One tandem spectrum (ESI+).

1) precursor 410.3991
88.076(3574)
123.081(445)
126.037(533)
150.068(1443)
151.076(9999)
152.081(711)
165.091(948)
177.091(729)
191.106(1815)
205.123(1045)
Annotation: Best ion formula, uncertain: C26H52NO2+. Elutes at 629 s.

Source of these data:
Source given for the study: food metagenome
Acquired on: maXis
Run details: material: peanut; method: dilution 5x
Project: GFOP - subsets - Qemistree
Tags: food, global foodomics
